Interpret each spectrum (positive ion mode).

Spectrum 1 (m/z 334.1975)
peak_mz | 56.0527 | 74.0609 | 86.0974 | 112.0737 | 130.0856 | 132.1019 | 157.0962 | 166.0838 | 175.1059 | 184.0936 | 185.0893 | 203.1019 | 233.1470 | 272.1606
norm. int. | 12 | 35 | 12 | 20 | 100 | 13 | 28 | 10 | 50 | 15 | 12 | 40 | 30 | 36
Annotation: [M+H]+ of C14H27N3O6; a weak lead is Thr-Thr-Leu, CC(C)CC(NC(=O)C(NC(=O)C(N)C(C)O)C(C)O)C(=O)O or something close to it. (p = 0.51). Eluted at 3.2 min.
Assigned peaks: 272.1606 C12H22N3O4+; 203.1019 C8H15N2O4+; 184.0936 C4H14N3O5+; 132.1019 C6H14NO2+; 130.0856 C6H12NO2+; 86.0974 C5H12N+; 74.0609 C3H8NO+
Chance of each structure for C14H27N3O6 [M+H]+: 0.15 Thr-Thr-Leu, CC(C)CC(NC(=O)C(NC(=O)C(N)C(C)O)C(C)O)C(=O)O; 0.11 Thr-Thr-Ile, CCC(C)C(NC(=O)C(NC(=O)C(N)C(C)O)C(C)O)C(=O)O; 0.74 not listed

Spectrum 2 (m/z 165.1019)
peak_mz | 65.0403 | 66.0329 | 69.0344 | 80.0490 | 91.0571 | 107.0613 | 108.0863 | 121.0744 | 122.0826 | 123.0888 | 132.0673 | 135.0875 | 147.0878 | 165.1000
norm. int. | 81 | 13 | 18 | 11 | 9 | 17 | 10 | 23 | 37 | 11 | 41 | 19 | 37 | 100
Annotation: Small ions: 69.0344 C4H5O+. Formula: undetermined. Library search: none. Eluted at 3.3 min.

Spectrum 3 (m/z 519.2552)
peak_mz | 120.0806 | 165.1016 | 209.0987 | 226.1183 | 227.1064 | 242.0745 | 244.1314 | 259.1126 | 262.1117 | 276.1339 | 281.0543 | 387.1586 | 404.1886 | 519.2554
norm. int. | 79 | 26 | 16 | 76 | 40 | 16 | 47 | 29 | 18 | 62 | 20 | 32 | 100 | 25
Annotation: Best ion formula, uncertain: C24H35N6O7+. (p = 0.59). Eluted at 3.2 min.
Assigned peaks: 519.2554 C24H35N6O7+ precursor; 276.1339 C14H18N3O3+; 262.1117 C17H14N2O+•; 259.1126 C19H15O+; 227.1064 C15H15O2+; 226.1183 C10H16N3O3+; 120.0806 C8H10N+

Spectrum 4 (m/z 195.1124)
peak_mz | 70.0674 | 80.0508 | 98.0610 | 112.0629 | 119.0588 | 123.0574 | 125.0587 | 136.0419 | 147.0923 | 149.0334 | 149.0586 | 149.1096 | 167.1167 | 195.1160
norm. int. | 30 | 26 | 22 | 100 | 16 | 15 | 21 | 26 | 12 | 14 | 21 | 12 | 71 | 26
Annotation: C10H15N2O2+; most likely C10H14N2O2 as [M+H]+. No structure assigned. Eluted at 3.2 min.

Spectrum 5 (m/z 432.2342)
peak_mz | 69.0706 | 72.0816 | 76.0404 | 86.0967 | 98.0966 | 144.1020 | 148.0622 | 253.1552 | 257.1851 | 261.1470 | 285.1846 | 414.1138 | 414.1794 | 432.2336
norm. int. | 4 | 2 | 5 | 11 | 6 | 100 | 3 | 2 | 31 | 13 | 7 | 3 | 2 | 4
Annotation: Small ions: 98.0966 C6H12N+, 86.0967 C5H12N+. Tentative formulas, best first: C19H34N3O8+ (80% of fragment height). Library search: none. Eluted at 3.2 min.

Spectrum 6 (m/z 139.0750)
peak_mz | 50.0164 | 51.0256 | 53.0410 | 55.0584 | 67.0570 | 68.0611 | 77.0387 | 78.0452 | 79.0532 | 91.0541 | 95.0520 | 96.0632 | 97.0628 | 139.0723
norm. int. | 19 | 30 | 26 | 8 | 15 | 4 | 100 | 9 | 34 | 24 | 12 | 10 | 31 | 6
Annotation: Best ion formula, uncertain: C8H11O2+. This spectrum alone may not be enough to confirm it. Eluted at 3.2 min.

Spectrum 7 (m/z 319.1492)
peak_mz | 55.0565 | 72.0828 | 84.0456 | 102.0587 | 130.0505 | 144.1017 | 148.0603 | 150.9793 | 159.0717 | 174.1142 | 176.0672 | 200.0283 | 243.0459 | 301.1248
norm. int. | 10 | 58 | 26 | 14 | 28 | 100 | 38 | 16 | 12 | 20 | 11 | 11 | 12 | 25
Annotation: C13H23N2O7+; most likely C13H22N2O7 as [M+H]+. No structure assigned. (p = 0.82). Eluted at 3.2 min.
Assigned peaks: 148.0603 C5H10NO4+; 144.1017 C7H14NO2+; 130.0505 C5H8NO3+; 84.0456 C4H6NO+

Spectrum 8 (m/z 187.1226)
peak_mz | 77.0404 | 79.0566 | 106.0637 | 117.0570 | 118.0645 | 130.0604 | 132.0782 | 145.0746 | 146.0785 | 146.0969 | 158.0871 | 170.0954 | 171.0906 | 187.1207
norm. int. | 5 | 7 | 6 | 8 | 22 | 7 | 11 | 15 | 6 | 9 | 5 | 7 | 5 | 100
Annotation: Small ions: 146.0969 C10H12N+. Formula: undetermined. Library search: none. Eluted at 3.3 min.

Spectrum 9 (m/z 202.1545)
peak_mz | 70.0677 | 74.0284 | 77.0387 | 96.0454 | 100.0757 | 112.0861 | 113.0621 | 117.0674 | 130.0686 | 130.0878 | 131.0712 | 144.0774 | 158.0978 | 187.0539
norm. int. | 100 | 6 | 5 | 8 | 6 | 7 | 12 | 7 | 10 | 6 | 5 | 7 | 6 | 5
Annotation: Formula: undetermined. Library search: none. Eluted at 3.2 min.

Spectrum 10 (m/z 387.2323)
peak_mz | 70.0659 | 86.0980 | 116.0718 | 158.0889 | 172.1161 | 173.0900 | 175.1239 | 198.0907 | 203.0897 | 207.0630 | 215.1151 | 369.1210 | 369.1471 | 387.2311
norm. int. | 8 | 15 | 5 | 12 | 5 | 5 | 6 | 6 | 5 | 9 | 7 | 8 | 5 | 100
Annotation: Small ions: 116.0718 C5H10NO2+, 70.0659 C4H8N+. Commonly read as 70.0659 (proline immonium), though other structures fit. Formula: undetermined. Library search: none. Eluted at 3.2 min.

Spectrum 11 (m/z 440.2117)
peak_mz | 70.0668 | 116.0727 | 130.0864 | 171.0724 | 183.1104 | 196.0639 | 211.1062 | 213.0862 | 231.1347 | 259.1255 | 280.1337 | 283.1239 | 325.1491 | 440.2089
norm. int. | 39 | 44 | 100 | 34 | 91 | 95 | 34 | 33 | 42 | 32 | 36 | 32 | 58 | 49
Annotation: C19H30N5O7+; most likely C19H29N5O7 as [M+H]+. No structure assigned. A better scan would help confirm this. (p = 0.85). Eluted at 3.2 min.
Assigned peaks: 325.1491 C14H21N4O5+; 283.1239 C8H19N4O7+; 231.1347 C10H19N2O4+; 196.0639 C12H8N2O+•; 183.1104 C4H15N4O4+; 130.0864 C6H12NO2+

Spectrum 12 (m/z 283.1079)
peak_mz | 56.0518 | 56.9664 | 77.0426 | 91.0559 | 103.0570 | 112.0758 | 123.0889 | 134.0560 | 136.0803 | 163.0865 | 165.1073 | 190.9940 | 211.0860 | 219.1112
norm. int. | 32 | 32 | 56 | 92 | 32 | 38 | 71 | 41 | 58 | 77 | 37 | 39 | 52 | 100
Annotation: Best ion formula, uncertain: C16H15N2O3+. Eluted at 3.2 min.

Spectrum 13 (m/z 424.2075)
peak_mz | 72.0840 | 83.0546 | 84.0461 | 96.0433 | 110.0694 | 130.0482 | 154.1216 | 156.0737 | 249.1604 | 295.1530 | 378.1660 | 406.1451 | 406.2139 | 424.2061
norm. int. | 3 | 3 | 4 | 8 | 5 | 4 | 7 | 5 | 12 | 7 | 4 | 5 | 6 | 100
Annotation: Neutral losses: C2H6O to 378.1660. Formula: undetermined. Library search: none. Eluted at 3.2 min.

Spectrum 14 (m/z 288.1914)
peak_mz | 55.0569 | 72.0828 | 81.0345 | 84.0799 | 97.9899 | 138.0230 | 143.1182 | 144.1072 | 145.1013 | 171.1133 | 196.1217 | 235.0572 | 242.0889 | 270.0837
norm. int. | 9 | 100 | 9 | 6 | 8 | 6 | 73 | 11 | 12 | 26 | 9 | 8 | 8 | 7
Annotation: Best ion formula, uncertain: C13H26N3O4+. (p = 0.58). Eluted at 3.3 min.
Assigned peaks: 171.1133 C8H15N2O2+; 145.1013 C11H13+; 143.1182 C7H15N2O+; 84.0799 C5H10N+; 81.0345 C5H5O+
Chance of each structure for C13H25N3O4 [M+H]+: 0.09 Gly-Ile-Val, CCC(C)C(NC(=O)CN)C(=O)NC(C(=O)O)C(C)C; 0.07 Val-Ala-Val, CC(NC(=O)C(N)C(C)C)C(=O)NC(C(=O)O)C(C)C; 0.06 Ala-Val-Val, CC(N)C(=O)NC(C(=O)NC(C(=O)O)C(C)C)C(C)C; 0.78 not listed

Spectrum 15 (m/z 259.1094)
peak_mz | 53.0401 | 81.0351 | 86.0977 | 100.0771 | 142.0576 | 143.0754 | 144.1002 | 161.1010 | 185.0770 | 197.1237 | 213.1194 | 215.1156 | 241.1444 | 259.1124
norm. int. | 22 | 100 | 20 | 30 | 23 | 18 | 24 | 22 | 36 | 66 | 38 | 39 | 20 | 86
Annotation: Small ions: 100.0771 C5H10NO+. Formula: undetermined. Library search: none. Eluted at 3.2 min.

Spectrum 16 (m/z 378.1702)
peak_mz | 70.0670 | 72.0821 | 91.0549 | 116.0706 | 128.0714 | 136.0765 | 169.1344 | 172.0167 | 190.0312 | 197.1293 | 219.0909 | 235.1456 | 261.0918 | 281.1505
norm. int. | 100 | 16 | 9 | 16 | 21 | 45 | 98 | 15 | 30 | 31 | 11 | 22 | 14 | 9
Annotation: Small ions: 136.0765 C8H10NO+, 128.0714 C6H10NO2+, 116.0706 C5H10NO2+, 91.0549 C7H7+, 72.0821 C4H10N+. Commonly read as 136.0765 (tyrosine immonium), though other structures fit. Formula: undetermined. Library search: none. Eluted at 3.3 min.

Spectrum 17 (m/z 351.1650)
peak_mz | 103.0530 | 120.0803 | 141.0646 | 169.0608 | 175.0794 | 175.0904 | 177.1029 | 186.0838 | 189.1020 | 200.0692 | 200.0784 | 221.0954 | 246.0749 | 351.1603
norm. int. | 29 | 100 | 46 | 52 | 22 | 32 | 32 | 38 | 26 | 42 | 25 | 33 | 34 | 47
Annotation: C16H23N4O5+; most likely C16H22N4O5 as [M+H]+. No structure assigned. Eluted at 3.3 min.

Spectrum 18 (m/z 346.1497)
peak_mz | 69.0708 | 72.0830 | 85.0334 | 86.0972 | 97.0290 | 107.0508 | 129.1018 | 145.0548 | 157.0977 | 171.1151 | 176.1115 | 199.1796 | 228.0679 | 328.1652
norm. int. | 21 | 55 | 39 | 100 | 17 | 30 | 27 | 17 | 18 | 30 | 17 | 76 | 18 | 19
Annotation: Small ions: 86.0972 C5H12N+, 69.0708 C5H9+. Commonly read as 86.0972 (leucine or isoleucine immonium), though other structures fit. Formula: undetermined. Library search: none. Eluted at 3.2 min.

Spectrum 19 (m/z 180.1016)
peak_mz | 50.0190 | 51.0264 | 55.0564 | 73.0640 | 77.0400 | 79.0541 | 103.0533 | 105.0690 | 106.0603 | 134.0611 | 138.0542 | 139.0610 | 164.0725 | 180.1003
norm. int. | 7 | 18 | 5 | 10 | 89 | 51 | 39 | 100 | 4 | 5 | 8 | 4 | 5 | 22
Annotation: Best ion formula, uncertain: C10H14NO2+. This ion alone may not settle the call. (p = 0.71). Eluted at 3.3 min.
Assigned peaks: 180.1003 C10H14NO2+ precursor; 138.0542 C7H8NO2+; 134.0611 C8H8NO+; 105.0690 C8H9+; 79.0541 C6H7+; 73.0640 C4H9O+

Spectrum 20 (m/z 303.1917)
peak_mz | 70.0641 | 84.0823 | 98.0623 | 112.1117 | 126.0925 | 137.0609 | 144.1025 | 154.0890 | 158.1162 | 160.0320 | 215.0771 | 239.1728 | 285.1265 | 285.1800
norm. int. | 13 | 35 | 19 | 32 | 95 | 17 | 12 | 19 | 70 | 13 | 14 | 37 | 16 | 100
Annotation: C14H27N2O5+; most likely C14H26N2O5 as [M+H]+. No structure assigned. A better scan would help confirm this. (p = 0.83). Eluted at 3.2 min.
Assigned peaks: 285.1800 C14H25N2O4+; 144.1025 C7H14NO2+; 137.0609 C8H9O2+; 126.0925 C7H12NO+; 112.1117 C7H14N+

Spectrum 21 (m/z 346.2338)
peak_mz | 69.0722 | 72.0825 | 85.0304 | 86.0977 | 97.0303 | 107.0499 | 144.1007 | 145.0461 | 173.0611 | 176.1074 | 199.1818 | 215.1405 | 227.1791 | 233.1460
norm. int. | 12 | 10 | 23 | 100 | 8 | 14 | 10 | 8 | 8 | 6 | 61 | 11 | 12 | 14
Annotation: C16H32N3O5+; most likely C16H31N3O5 as [M+H]+. No structure assigned. Likely class: Polypeptides. A better scan would help confirm this. (p = 0.93). Eluted at 3.2 min.
Assigned peaks: 215.1405 C10H19N2O3+; 199.1818 C11H23N2O+; 176.1074 C11H14NO+; 173.0611 C11H9O2+; 107.0499 C7H7O+; 86.0977 C5H12N+

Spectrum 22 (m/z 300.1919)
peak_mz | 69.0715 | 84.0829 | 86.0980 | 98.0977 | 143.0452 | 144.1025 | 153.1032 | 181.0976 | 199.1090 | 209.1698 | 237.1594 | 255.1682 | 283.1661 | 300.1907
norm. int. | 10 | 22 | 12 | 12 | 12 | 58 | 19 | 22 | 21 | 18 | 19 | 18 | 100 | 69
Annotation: C14H26N3O4+; most likely C14H25N3O4 as [M+H]+. No structure assigned. (p = 0.84). Eluted at 3.3 min.
Assigned peaks: 300.1907 C14H26N3O4+ precursor; 283.1661 C14H23N2O4+; 237.1594 C13H21N2O2+; 199.1090 C9H15N2O3+; 181.0976 C9H13N2O2+; 153.1032 C8H13N2O+; 144.1025 C7H14NO2+; 143.0452 C5H7N2O3+; 98.0977 C6H12N+

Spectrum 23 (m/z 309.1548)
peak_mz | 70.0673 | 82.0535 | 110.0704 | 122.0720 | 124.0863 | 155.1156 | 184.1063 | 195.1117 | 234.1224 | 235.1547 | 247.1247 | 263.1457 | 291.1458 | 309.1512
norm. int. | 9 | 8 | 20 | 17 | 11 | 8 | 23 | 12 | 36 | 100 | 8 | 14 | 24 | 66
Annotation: Neutral losses: H2O to 291.1458, C2H2O3 to 235.1547, C2H5NO2 to 234.1224. Formula: undetermined. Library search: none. Eluted at 3.3 min.

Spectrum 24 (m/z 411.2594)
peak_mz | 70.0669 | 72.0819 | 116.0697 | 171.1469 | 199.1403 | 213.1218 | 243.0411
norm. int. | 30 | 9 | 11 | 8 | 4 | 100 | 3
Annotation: Best ion formula, uncertain: C20H35N4O5+. This spectrum alone may not be enough to confirm it. Eluted at 3.2 min.

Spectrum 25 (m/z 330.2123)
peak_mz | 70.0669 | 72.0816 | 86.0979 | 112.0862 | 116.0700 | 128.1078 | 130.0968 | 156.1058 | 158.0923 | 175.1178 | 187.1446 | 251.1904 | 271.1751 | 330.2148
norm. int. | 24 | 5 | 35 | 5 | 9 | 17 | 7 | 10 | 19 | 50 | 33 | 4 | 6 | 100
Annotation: C14H28N5O4+; most likely C14H27N5O4 as [M+H]+. No structure assigned. Eluted at 3.2 min.

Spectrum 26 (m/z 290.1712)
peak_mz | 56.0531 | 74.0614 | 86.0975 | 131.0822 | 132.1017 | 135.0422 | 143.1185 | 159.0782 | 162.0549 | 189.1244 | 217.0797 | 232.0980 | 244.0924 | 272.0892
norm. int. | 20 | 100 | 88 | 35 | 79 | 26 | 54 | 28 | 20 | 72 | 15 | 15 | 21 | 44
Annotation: C12H24N3O5+; most likely C12H23N3O5 as [M+H]+. No structure assigned. (p = 0.99). Eluted at 3.2 min.
Assigned peaks: 189.1244 C8H17N2O3+; 162.0549 C9H8NO2+; 143.1185 C7H15N2O+; 135.0422 C6H5N3O+•; 132.1017 C6H14NO2+; 131.0822 C5H11N2O2+; 86.0975 C5H12N+
Chance of each structure for C12H23N3O5 [M+H]+: 0.08 Thr-Gly-Leu, CC(C)CC(NC(=O)CNC(=O)C(N)C(C)O)C(=O)O; 0.04 Thr-Gly-Ile, CCC(C)C(NC(=O)CNC(=O)C(N)C(C)O)C(=O)O; 0.88 not listed

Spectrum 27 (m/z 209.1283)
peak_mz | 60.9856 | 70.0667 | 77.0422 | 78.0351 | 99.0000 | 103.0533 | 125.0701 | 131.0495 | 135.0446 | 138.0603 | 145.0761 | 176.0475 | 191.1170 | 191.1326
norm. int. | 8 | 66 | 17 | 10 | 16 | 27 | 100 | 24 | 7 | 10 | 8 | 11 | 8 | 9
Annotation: Small ions: 78.0351 C5H4N+. Formula: undetermined. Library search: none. Eluted at 3.2 min.

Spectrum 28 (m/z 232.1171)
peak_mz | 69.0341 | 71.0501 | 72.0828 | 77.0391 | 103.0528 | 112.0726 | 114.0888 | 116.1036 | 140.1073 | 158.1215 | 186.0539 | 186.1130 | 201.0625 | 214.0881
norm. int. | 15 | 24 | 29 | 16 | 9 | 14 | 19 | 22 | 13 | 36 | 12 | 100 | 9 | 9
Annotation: C10H18NO5+; most likely C10H17NO5 as [M+H]+. No structure assigned. (p = 0.79). Eluted at 3.2 min.
Assigned peaks: 186.1130 C9H16NO3+; 186.0539 C8H10O5+•; 140.1073 C8H14NO+; 77.0391 C6H5+; 71.0501 C4H7O+; 69.0341 C4H5O+

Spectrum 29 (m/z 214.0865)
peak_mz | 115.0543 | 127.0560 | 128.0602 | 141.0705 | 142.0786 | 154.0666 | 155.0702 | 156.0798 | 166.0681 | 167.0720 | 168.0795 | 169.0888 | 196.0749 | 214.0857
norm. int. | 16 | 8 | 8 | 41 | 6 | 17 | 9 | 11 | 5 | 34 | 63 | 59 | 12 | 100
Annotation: Neutral losses: C2H4O2 to 154.0666. Small ions: 141.0705 C11H9+, 115.0543 C9H7+. Formula: undetermined. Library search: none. Eluted at 3.2 min.

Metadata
Source given for the study: vinegar
Acquired on: Agilent 5977B,  TripleTOF5600
Run details: material: commercial vinegar
Data set: Comprehensive Metabolomic Comparison of Five Cereal Vinegars Using Non-Targeted and Chemical Isotope Labeling LC-MS Analysis
Keywords: GC-MS, LC-MS
